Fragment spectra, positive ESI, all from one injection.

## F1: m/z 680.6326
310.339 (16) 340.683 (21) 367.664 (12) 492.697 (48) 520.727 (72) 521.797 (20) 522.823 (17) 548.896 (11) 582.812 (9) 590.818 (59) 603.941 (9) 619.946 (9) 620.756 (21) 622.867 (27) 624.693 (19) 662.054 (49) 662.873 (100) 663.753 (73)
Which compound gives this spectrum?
Likely inorganic or metal-containing ion. Eluted at 73.2 min.

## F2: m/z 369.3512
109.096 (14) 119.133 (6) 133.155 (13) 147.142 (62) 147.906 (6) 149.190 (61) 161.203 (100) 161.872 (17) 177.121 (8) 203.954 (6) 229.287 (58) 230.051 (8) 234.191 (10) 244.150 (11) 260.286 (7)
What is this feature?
The ion is C27H45+. A better scan would help confirm this. Much of the strong signal is not assigned to this ion. Eluted at 73.8 min.

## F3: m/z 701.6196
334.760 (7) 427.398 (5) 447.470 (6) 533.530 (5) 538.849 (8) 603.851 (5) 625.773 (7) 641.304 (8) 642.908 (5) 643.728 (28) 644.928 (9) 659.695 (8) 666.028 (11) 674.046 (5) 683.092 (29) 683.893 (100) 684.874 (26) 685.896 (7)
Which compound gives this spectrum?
Ion formula probably C47H82NaO2+. This ion alone may not settle the call. Eluted at 74.2 min.

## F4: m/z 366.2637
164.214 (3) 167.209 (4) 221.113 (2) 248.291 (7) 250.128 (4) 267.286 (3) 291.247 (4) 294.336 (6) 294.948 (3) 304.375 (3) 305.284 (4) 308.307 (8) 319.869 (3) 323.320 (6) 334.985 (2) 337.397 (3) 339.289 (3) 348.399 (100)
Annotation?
Ion formula probably C21H36NO4+. A better scan would help confirm this. Much of the strong signal is not assigned to this ion. Eluted at 75.2 min.

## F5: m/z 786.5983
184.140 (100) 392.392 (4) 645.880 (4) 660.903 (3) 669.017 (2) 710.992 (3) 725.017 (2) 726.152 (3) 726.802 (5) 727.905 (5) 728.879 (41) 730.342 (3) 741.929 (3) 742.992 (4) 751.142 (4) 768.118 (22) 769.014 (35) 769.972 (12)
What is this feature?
Ion formula probably C44H85NO8P+. Much of the strong signal is not assigned to this ion. Eluted at 75.9 min.

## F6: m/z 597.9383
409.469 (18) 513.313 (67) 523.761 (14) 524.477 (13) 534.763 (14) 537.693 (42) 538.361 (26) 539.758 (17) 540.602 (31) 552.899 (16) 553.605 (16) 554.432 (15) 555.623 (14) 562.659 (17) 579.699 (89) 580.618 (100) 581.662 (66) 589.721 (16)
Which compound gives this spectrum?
Likely inorganic or metal-containing ion. Eluted at 78.9 min.

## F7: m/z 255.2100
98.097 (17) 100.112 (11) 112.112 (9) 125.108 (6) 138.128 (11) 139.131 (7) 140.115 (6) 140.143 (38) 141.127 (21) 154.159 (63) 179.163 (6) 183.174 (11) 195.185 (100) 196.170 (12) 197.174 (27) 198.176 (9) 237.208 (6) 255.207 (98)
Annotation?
No confident formula. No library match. Eluted at 79.9 min.

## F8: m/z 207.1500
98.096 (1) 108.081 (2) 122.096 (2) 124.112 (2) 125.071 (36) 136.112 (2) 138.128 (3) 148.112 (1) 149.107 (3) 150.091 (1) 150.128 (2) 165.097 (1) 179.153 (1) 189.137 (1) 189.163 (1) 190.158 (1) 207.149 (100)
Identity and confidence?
Likely formula C12H18N2O ([M+H]+, ion C12H19N2O+). Eluted at 82.5 min.
Peak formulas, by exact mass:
108.081 = C7H10N+ loss of C5H9NO
122.096 = C8H12N+ loss of C4H7NO
124.112 = C8H14N+ loss of C4H5NO
125.071 = C6H9N2O+ loss of C6H10
136.112 = C9H14N+ loss of C3H5NO
138.128 = C9H16N+ loss of C3H3NO
149.107 = C9H13N2+ loss of C3H6O
150.128 = C10H16N+ loss of C2H3NO
207.149 = precursor

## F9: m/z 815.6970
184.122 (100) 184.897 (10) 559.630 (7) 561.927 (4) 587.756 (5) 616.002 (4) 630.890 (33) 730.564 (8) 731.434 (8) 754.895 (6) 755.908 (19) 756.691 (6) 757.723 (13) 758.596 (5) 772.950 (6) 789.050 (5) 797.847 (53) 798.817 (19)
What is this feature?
Tentatively the lipid SM 42:1;O2 (C47H96N2O6P, [M]+). Eluted at 83.4 min.

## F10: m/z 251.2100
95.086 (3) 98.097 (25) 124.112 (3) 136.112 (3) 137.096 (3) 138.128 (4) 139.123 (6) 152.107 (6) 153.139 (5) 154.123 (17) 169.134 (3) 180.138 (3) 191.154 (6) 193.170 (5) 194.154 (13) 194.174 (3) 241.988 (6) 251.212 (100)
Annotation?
Formula candidates: C15H27N2O+ 0.64. The first would be C15H26N2O as [M+H]+. Assuming C15H27N2O+: peaks explained: 194.154 C12H20NO+, 193.170 C12H21N2+, 191.154 C12H19N2+, 180.138 C11H18NO+, 169.134 C9H17N2O+, 154.123 C9H16NO+, 153.139 C9H17N2+, 152.107 C9H14NO+, 139.123 C8H15N2+, 138.128 C9H16N+, 137.096 C9H13O+, 136.112 C9H14N+, 124.112 C8H14N+, 98.097 C6H12N+, 95.086 C7H11+. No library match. Eluted at 83.8 min.

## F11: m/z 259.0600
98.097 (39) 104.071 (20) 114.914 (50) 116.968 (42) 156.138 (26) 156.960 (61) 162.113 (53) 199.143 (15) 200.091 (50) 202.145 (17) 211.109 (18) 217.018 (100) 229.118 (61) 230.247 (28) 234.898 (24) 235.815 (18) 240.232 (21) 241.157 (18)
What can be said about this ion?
Small ions: 104.071 C4H10NO2+, 98.097 C6H12N+. No confident formula. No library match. Eluted at 84.1 min.

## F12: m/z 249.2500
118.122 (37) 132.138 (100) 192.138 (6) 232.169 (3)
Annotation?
No confident formula. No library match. Eluted at 84.6 min.

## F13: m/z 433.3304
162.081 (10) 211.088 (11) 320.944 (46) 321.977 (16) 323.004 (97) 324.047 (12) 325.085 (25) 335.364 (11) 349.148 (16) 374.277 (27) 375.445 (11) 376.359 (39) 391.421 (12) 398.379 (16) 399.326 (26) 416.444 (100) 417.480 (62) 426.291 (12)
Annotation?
Ion formula probably C27H45O4+. Much of the strong signal is not assigned to this ion. Eluted at 85.4 min.

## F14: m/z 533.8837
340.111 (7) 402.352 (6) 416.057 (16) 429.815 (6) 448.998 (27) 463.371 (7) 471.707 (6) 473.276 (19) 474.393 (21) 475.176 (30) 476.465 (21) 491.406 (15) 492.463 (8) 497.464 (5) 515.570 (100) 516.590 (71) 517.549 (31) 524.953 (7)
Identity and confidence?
Likely inorganic or metal-containing ion. A better scan would help confirm this. Eluted at 86.8 min.

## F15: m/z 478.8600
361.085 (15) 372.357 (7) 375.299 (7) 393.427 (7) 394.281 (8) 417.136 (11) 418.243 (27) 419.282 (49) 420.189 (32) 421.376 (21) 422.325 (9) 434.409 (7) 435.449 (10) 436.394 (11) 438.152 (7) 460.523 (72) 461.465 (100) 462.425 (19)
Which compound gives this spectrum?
Likely inorganic or metal-containing ion. A better scan would help confirm this. Eluted at 86.8 min.

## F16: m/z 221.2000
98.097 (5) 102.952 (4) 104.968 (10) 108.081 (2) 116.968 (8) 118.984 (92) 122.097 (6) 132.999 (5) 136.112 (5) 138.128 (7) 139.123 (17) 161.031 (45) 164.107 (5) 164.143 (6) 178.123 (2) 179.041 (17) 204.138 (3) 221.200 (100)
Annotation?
Small ions: 164.143 C11H18N+, 139.123 C8H15N2+, 138.128 C9H16N+, 136.112 C9H14N+, 122.097 C8H12N+, 98.097 C6H12N+. No confident formula. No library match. Eluted at 87.4 min.

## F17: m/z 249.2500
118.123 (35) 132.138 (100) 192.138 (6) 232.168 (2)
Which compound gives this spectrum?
No confident formula. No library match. Eluted at 88.8 min.

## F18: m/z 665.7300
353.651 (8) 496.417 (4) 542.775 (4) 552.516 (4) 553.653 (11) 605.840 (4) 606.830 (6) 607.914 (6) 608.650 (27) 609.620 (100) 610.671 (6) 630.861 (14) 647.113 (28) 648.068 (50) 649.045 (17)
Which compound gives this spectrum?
Likely inorganic or metal-containing ion. Eluted at 89.1 min.

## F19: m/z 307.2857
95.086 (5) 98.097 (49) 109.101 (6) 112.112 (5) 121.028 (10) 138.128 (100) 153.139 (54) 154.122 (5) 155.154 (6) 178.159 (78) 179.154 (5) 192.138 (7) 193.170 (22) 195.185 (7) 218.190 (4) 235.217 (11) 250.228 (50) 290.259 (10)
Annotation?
[M+H]+ of C18H34N4; a weak lead is CCC1CC(=NN=C2CC(C)(C)NC(C)(C)C2)CC(C)(C)N1 or something close to it. Eluted at 89.6 min.
Peak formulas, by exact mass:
95.086 = C7H11+
98.097 = C6H12N+
109.101 = C8H13+
112.112 = C7H14N+
138.128 = C9H16N+
153.139 = C9H17N2+
155.154 = C9H19N2+
178.159 = C12H20N+
179.154 = C11H19N2+
193.170 = C12H21N2+
195.185 = C12H23N2+
235.217 = C15H27N2+ loss of C3H8N2
250.228 = C15H28N3+ loss of C3H7N
290.259 = C18H32N3+ loss of NH3
Structure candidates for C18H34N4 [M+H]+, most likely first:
CC1(C)CC(=NN=C2CC(C)(C)NC(C)(C)C2)CC(C)(C)N1 0.22
CCC1CC(=NN=C2CC(C)(C)NC(C)(C)C2)CC(C)(C)N1 0.09
not listed 0.69

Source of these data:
Species: Homo sapiens
MS platform: LTQ Orbitrap Velos
This injection: treatment: icMERS-CoV infection; material: primary human airway epithelial cells; time: 12 h; method: lipidomics LC-MS/MS positive mode, HSS T3 column, LTQ Orbitrap Velos
Dataset: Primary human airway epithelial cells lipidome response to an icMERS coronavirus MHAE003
